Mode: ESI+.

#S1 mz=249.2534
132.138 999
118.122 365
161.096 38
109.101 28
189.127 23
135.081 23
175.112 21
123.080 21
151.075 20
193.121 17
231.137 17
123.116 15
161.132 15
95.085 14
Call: Fragments with one fitting formula: 132.138 C7H18NO+, 118.122 C6H16NO+. Retention time: 41.9 min.

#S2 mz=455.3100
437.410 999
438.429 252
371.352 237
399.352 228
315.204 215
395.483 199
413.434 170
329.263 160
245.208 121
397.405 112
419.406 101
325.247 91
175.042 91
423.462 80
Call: Tentative composition C27H44NaO4+. This scan alone may not settle the call. Retention time: 42.7 min.

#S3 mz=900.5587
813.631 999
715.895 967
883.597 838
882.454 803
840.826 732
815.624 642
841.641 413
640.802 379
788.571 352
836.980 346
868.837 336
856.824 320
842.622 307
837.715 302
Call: Tentative composition C47H83NO13P+. Another ion of the same compound would help confirm this. Much of the strong signal is not assigned to this ion. Retention time: 41.9 min.

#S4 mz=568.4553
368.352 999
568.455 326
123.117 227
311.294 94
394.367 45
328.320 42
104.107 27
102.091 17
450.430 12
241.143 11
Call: Ion C33H62NO6+, likely [M+H]+ of C33H61NO6; structure open. Retention time: 42.1 min.
Candidates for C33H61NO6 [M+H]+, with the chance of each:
- 0.21 CCCCCCCCCCCCCCCCCC(=O)OCCN1C(C)(C)CC(OC(=O)CCC(=O)O)CC1(C)C (in silico)
- 0.79 not listed
Peak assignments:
- m/z 568.455 precursor
- m/z 394.367 C25H48NO2+
- m/z 368.352 C23H46NO2+
- m/z 328.320 C20H42NO2+
- m/z 311.294 C20H39O2+
- m/z 123.117 C9H15+

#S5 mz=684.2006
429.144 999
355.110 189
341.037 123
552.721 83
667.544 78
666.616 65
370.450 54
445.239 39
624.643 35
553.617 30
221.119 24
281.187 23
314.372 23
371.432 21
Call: Reads as siloxane background ion. This scan alone may not settle the call. Retention time: 42.4 min.

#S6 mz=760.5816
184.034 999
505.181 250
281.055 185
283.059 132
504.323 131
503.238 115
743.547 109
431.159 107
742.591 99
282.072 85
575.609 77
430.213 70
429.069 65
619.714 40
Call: Composition C42H83NO8P+; not identified further. This scan alone may not settle the call. Retention time: 42.3 min.

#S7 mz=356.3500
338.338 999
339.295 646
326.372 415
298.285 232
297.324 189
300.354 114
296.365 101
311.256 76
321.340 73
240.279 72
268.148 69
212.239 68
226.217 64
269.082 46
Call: Tentative composition C22H46NO2+. Retention time: 41.4 min.

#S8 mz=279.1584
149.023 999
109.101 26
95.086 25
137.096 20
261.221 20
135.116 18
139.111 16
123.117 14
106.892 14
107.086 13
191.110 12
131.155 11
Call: Tentatively Dibutyl phthalate, CCCCOC(=O)c1ccccc1C(=O)OCCCC or a related isomer (C16H22O4, [M+H]+). Likely class: Benzene and substituted derivatives. Retention time: 41.7 min.
Candidates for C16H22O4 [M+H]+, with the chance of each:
- 0.52 Dibutyl phthalate, CCCCOC(=O)c1ccccc1C(=O)OCCCC
- 0.07 Diisobutyl phthalate, CC(C)COC(=O)c1ccccc1C(=O)OCC(C)C
- 0.05 MEHP, CCCCC(CC)COC(=O)c1ccccc1C(=O)O
- 0.36 not listed
Peak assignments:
- m/z 149.023 C8H5O3+

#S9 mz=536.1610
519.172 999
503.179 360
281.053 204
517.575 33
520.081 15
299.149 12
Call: Reads as siloxane background ion. This scan alone may not settle the call. Retention time: 41.7 min.

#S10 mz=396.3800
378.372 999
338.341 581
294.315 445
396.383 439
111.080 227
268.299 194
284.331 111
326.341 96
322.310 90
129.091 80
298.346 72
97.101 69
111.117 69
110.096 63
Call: Candidate ion formulas, none certain: C25H50NO2+, score 0.84. The first would be C25H49NO2 as [M+H]+. Under C25H50NO2+: peaks explained: 378.372 C25H48NO+, 338.341 C22H44NO+, 326.341 C21H44NO+, 322.310 C21H40NO+, 298.346 C20H44N+, 294.315 C20H40N+, 284.331 C19H42N+, 268.299 C18H38N+, 129.091 C7H13O2+, 111.117 C8H15+, 111.080 C7H11O+, 110.096 C7H12N+, 97.101 C7H13+. Retention time: 42.2 min.

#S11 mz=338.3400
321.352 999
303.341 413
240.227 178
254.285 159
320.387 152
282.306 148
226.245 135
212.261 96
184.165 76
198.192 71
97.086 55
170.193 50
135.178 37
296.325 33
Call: Tentative composition C22H44NO+. This scan alone may not settle the call. Much of the strong signal is not assigned to this ion. Retention time: 41.5 min.

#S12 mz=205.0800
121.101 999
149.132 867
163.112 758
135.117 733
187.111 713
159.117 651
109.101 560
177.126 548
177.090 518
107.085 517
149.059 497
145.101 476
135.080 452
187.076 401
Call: No confident match or formula. Retention time: 42.4 min.

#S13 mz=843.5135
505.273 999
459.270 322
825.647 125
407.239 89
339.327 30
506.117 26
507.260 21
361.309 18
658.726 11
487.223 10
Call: Tentative composition C46H77NaO10P+. Retention time: 42.3 min.

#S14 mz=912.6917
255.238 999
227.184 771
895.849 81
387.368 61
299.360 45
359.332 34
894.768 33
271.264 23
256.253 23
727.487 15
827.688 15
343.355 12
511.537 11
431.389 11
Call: Composition C48H98NO14+; not identified further. This scan alone may not settle the call. Much of the strong signal is not assigned to this ion. Retention time: 41.6 min.

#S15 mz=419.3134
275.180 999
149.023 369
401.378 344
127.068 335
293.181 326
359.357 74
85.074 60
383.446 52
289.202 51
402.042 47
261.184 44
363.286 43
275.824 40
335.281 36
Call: Composition C26H43O4+; not identified further. This scan alone may not settle the call. Much of the strong signal is not assigned to this ion. Retention time: 42.4 min.

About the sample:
Sample origin: Homo sapiens
MS platform: LTQ Orbitrap Velos
Method: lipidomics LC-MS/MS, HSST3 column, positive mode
Material: primary lung fibroblasts
Time: 12 h
Treatment: icMERS-CoV infection
Data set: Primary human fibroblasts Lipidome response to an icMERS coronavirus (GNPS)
